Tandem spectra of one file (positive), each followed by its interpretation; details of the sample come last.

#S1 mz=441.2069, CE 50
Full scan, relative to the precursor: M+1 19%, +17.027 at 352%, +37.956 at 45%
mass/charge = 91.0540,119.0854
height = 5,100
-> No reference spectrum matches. Formula: undetermined. Fragments with one fitting formula: 119.0854 C9H11+, 91.0540 C7H7+. Eluted at 0.8 min.

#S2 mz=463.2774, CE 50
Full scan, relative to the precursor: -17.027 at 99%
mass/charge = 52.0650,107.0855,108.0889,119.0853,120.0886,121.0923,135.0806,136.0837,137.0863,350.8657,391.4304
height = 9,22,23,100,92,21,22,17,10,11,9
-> Ion formula probably C23H40N2NaO6+. Another ion of the same compound would help confirm this. Eluted at 0.8 min.
Peaks: 107.0855 C8H11+; 119.0853 C9H11+; 135.0806 C9H11O+

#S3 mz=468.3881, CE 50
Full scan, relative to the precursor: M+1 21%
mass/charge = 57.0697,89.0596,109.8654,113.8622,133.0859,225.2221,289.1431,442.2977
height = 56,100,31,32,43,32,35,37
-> [M+NH4]+ of C24H50O7; a weak lead is Hexaethylene glycol monododecyl ether, CCCCCCCCCCCCOCCOCCOCCOCCOCCOCCO or something close to it. This scan alone may not settle the call. Eluted at 0.8 min.
Ranked candidates for C24H50O7 [M+NH4]+: 0.20 Hexaethylene glycol monododecyl ether, CCCCCCCCCCCCOCCOCCOCCOCCOCCOCCO; 0.80 other
Peaks: 57.0697 C4H9+

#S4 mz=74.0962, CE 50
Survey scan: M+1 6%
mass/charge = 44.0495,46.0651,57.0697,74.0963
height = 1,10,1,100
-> The ion is C4H12N+. Possibly formed in the source. Eluted at 0.8 min.
Peaks: 44.0495 C2H6N+; 46.0651 C2H8N+; 57.0697 C4H9+; 74.0963 C4H12N+ precursor

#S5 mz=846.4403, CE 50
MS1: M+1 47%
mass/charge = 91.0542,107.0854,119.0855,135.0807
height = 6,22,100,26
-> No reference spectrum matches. Formula: undetermined. Fragments with one fitting formula: 135.0807 C9H11O+, 119.0855 C9H11+, 107.0854 C8H11+, 91.0542 C7H7+. Eluted at 0.8 min.

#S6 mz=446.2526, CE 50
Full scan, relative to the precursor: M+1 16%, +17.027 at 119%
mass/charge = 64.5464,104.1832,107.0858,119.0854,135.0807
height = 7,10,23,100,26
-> C25H36NO6+; most likely C25H32O6 as [M+NH4]+. No structure assigned. Eluted at 0.8 min.
Ranked candidates for C25H32O6 [M+NH4]+: 0.13 Cc1ccc(C2OC(C(O)CO)C3OC(c4ccc(C)c(C)c4)OC(C)C3O2)cc1C; 0.09 Cc1ccc(C2OC3COC(c4ccc(C(C)C)cc4)OC3C(C(O)CO)O2)cc1C; 0.05 Cc1ccc(C2OCC3OC(c4ccc(C(C)C)cc4)OC(C(O)CO)C3O2)cc1C; 0.73 other
Peaks: 107.0858 C8H11+; 119.0854 C9H11+; 135.0807 C9H11O+

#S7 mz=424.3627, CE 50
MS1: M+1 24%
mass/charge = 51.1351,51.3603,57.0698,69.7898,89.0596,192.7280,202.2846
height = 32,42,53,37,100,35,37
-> Ion formula probably C22H50NO6+. This scan alone may not settle the call. Some main peaks are unassigned, so the spectrum may be mixed. Eluted at 0.8 min.

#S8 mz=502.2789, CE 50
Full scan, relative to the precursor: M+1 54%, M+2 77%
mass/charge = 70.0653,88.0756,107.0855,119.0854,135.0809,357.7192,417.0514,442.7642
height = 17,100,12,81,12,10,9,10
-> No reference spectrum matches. Tentative formulas, best first: C28H40NO7+ (score 0.77, explains 68%). If C28H40NO7+: peaks explained: 135.0809 C9H11O+, 119.0854 C9H11+, 107.0855 C8H11+. Eluted at 0.8 min.

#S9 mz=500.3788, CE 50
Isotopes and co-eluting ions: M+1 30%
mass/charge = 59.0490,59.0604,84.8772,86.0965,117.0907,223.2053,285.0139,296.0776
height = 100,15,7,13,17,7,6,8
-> Tentatively PPG (8), CC(O)COC(C)COC(C)COC(C)COC(C)COC(C)COC(C)COC(C)CO (C24H50O9, [M+NH4]+). Eluted at 0.8 min.
Ranked candidates for C24H50O9 [M+NH4]+: 0.56 PPG (8), CC(O)COC(C)COC(C)COC(C)COC(C)COC(C)COC(C)COC(C)CO; 0.44 other
Peaks: 59.0490 C3H7O+; 117.0907 C6H13O2+; 223.2053 C15H27O+

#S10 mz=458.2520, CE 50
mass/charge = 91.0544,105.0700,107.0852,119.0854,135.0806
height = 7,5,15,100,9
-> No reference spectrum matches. Tentative formulas, best first: C26H36NO6+ (score 0.22, explains 79%). Fragments with one fitting formula: 135.0806 C9H11O+, 119.0854 C9H11+, 107.0852 C8H11+, 91.0544 C7H7+. The spectrum may be mixed. Eluted at 0.8 min.

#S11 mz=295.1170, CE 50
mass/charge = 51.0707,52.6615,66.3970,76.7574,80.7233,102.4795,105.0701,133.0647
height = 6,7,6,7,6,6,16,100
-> C15H19O6+; most likely C15H18O6 as [M+H]+. No structure assigned. Eluted at 0.8 min.
Peaks: 105.0701 C8H9+; 133.0647 C9H9O+

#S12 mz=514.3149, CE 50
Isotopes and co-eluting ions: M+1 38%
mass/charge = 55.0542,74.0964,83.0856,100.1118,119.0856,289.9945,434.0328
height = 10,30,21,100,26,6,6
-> Ion formula probably C30H44NO6+. Eluted at 0.8 min.
Peaks: 55.0542 C4H7+; 74.0964 C4H12N+; 83.0856 C6H11+; 100.1118 C6H14N+; 119.0856 C9H11+

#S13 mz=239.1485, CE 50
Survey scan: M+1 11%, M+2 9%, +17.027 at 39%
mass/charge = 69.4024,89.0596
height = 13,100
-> Tentatively pentaethylene glycol, OCCOCCOCCOCCOCCO (C10H22O6, [M+H]+). This scan alone may not settle the call. Eluted at 0.8 min.
Ranked candidates for C10H22O6 [M+H]+: 0.59 pentaethylene glycol, OCCOCCOCCOCCOCCO; 0.41 other
Peaks: 89.0596 C4H9O2+

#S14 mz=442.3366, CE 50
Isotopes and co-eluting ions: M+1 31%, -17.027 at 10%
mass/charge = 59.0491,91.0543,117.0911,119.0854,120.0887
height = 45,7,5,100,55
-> Tentatively PPG (7), CC(O)COC(C)COC(C)COC(C)COC(C)COC(C)COC(C)CO (C21H44O8, [M+NH4]+). Eluted at 0.8 min.
Ranked candidates for C21H44O8 [M+NH4]+: 0.57 PPG (7), CC(O)COC(C)COC(C)COC(C)COC(C)COC(C)COC(C)CO; 0.43 other
Peaks: 59.0491 C3H7O+; 91.0543 C7H7+; 117.0911 C6H13O2+; 119.0854 C9H11+

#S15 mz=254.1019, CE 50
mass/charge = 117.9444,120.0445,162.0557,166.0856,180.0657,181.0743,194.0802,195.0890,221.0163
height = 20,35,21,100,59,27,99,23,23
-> C12H16NO5+; most likely C12H15NO5 as [M+H]+. No structure assigned. Eluted at 0.8 min.
Ranked candidates for C12H15NO5 [M+H]+: 0.06 COC(=O)CCc1c(C=O)[nH]c(C(=O)OC)c1C; 0.06 COC(=O)CCc1c[nH]c(C=O)c1CC(=O)OC; 0.88 other
Peaks: 120.0445 C7H6NO+; 162.0557 C9H8NO2+; 166.0856 C9H12NO2+; 180.0657 C9H10NO3+; 194.0802 C10H12NO3+; 195.0890 C10H13NO3+•

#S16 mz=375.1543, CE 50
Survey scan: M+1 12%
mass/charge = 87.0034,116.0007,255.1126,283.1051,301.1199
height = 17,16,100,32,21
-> C19H23N2O6+; most likely C19H22N2O6 as [M+H]+. No structure assigned. This scan alone may not settle the call. Eluted at 0.8 min.
Peaks: 255.1126 C15H15N2O2+; 283.1051 C13H17NO6+•

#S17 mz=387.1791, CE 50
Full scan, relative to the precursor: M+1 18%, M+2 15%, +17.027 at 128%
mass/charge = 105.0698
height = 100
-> Tentatively Cc1ccc(C2OC3COC(c4ccc(C)cc4)OC3C(C(O)CO)O2)cc1 (C22H26O6, [M+H]+). Eluted at 0.8 min.
Ranked candidates for C22H26O6 [M+H]+: 0.59 Cc1ccc(C2OC3COC(c4ccc(C)cc4)OC3C(C(O)CO)O2)cc1; 0.41 other
Peaks: 105.0698 C8H9+

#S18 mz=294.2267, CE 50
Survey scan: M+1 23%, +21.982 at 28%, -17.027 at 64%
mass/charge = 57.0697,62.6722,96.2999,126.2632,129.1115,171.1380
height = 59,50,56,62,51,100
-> Ion formula probably C14H32NO5+. This scan alone may not settle the call. Some main peaks are unassigned, so the spectrum may be mixed. Eluted at 0.8 min.

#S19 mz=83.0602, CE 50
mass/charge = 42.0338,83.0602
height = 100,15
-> The ion is C4H7N2+. This scan alone may not settle the call. Eluted at 0.8 min.
Peaks: 42.0338 C2H4N+; 83.0602 C4H7N2+ precursor

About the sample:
Organism or sample type: Homo sapiens (uninfected)
Instrument: Thermo Orbitrap Exploris 240
Time: 8 h
Material: red blood cells
Treatment: vehicle (DMSO)
Health: uninfected
Sample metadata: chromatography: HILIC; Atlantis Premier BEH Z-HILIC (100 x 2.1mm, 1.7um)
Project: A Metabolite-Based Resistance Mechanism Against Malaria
